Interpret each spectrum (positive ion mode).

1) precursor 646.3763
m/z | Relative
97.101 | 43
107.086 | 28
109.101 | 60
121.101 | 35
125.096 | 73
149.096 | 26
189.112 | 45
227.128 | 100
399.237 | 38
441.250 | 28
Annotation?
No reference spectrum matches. Tentative formulas, best first: C36H56NO7S+ (score 0.10, explains 96%). By mass alone: 149.096 C10H13O+, 109.101 C8H13+, 107.086 C8H11+, 97.101 C7H13+. RT 338 s.

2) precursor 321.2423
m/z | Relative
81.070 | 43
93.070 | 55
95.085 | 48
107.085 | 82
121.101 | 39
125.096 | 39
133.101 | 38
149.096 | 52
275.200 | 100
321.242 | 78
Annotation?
A weak lead: FA 18:4;O ethyl ester, C20H32O3, [M+H]+. RT 339 s.
Assigned peaks: 321.242 C20H33O3+ precursor; 275.200 C18H27O2+ loss of C2H6O; 149.096 C10H13O+; 107.085 C8H11+; 95.085 C7H11+; 93.070 C7H9+; 81.070 C6H9+

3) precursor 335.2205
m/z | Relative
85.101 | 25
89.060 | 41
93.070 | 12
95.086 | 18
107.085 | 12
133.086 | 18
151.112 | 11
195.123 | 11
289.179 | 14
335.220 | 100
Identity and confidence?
Ion formula probably C18H32NaO4+. RT 338 s.
Assigned peaks: 335.220 C18H32NaO4+ precursor; 151.112 C10H15O+; 107.085 C8H11+; 95.086 C7H11+; 93.070 C7H9+; 85.101 C6H13+

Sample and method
Species named by the depositors: Homo sapiens
Mass spectrometer: Q Exactive
Sample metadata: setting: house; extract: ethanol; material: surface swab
Project: Homechem LCMS data
Tags: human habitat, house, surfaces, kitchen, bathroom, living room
